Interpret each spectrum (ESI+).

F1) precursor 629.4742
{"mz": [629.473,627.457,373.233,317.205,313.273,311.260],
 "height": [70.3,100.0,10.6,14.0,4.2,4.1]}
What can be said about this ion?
Best ion formula, uncertain: C37H66NaO6+. This spectrum alone may not be enough to confirm it. Retention time: 8.8 min.

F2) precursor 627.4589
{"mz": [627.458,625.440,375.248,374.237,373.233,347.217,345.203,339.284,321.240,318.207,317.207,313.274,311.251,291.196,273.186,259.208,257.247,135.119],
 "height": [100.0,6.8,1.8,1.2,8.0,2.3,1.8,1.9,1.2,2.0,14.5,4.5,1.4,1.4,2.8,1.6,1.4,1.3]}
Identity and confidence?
Best ion formula, uncertain: C39H63O6+. This scan alone may not settle the call. Retention time: 8.8 min.

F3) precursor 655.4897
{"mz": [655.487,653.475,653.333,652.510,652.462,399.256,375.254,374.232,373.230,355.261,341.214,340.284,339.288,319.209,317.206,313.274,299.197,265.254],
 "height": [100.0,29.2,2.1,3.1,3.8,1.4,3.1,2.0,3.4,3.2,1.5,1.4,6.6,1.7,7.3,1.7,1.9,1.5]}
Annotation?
Best ion formula, uncertain: C39H68NaO6+. This scan alone may not settle the call. Retention time: 8.8 min.

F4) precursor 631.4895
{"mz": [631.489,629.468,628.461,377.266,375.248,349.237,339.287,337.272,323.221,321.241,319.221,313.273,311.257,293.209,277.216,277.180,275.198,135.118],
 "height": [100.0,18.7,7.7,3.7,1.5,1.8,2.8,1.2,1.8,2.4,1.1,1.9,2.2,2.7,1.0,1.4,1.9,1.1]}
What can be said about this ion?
The ion is C37H68NaO6+. This scan alone may not settle the call. Retention time: 8.8 min.

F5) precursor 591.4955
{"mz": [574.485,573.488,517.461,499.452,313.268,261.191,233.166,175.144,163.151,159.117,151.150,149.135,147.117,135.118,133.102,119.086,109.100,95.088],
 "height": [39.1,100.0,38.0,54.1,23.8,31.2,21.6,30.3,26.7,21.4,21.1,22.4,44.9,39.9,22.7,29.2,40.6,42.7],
 "label": ["","C37H65O4+ loss of H2O","C34H61O3+ loss of C3H6O2","C34H59O2+ loss of C3H8O3","","","","","","C12H15+","","","C11H15+","C10H15+","C10H13+","C9H11+","C8H13+",""]}
Identity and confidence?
Best ion formula, uncertain: C37H67O5+. Estimated probability 0.85. Retention time: 8.9 min.

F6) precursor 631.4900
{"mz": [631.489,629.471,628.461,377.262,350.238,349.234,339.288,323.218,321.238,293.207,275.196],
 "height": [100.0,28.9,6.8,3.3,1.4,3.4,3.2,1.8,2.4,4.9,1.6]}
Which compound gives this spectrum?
The ion is C37H68NaO6+. This scan alone may not settle the call. Retention time: 8.9 min.

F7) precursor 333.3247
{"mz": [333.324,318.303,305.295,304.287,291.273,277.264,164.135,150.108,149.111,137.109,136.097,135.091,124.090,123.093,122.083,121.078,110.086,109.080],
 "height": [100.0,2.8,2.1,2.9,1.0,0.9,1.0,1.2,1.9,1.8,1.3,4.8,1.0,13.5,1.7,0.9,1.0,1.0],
 "label": ["C22H41N2+ (precursor)","","C20H37N2+ loss of C2H4","","","C18H33N2+ loss of C4H8","","","","","","C8H11N2+","","C7H11N2+","","","",""]}
What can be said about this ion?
C22H41N2+; most likely C22H40N2 as [M+H]+. No structure assigned. Estimated probability 0.79. Retention time: 8.9 min.

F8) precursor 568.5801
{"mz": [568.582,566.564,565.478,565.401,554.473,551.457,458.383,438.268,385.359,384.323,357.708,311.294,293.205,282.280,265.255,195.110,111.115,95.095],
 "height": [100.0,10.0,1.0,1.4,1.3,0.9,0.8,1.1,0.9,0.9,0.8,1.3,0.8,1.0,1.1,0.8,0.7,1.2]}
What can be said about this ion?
Reads as inorganic or metal-containing ion. This scan alone may not settle the call. Estimated probability 0.64. Retention time: 8.9 min.

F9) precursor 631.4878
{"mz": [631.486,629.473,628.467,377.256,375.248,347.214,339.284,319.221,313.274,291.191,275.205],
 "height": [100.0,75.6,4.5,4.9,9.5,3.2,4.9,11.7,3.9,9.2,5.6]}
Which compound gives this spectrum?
The ion is C37H68NaO6+. Retention time: 9.0 min.

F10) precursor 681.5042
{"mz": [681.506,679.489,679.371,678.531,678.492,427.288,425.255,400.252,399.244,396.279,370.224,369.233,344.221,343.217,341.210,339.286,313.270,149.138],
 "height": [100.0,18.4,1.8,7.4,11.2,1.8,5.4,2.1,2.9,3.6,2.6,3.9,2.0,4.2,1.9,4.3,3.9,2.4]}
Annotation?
No confident formula. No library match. Retention time: 9.0 min.

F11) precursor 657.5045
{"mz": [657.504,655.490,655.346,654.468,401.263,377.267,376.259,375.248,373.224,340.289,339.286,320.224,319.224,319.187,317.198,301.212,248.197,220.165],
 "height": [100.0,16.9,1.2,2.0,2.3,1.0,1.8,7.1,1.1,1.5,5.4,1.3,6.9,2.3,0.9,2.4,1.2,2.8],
 "label": ["C39H70NaO6+ (precursor)","","","","","","","C21H36NaO4+","","","C19H40NaO3+","","C18H32NaO3+","C17H28NaO4+","C16H29O6+","C18H30NaO2+","",""]}
What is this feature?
The ion is C39H70NaO6+. Likely class: Glycerolipids. Estimated probability 0.95. Retention time: 9.0 min.

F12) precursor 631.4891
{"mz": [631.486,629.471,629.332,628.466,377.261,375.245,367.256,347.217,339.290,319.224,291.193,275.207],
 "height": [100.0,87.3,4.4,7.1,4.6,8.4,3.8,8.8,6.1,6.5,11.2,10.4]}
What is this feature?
The ion is C37H68NaO6+. This scan alone may not settle the call. Retention time: 9.0 min.

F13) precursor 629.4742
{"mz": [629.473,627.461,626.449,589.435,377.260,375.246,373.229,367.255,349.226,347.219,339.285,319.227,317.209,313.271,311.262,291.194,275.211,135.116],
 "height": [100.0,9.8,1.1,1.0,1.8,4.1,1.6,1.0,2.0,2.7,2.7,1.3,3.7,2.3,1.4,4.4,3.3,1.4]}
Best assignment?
Best ion formula, uncertain: C37H66NaO6+. Retention time: 9.0 min.

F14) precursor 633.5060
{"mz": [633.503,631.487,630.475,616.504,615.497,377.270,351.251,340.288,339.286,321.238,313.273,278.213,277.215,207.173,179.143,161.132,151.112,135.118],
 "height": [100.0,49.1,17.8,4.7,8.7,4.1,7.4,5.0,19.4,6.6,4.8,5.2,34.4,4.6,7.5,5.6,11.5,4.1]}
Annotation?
Neutral losses: H2O to 615.497. Low-mass fragments fit 135.118 C10H15+. No confident formula. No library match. Retention time: 9.1 min.

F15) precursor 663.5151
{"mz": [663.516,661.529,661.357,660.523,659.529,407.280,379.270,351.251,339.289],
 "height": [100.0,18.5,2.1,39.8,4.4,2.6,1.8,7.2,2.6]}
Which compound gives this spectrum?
Best ion formula, uncertain: C38H72NaO7+. This scan alone may not settle the call. Retention time: 9.1 min.

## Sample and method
Source given for the study: animalia
MS platform: maXis
Preparation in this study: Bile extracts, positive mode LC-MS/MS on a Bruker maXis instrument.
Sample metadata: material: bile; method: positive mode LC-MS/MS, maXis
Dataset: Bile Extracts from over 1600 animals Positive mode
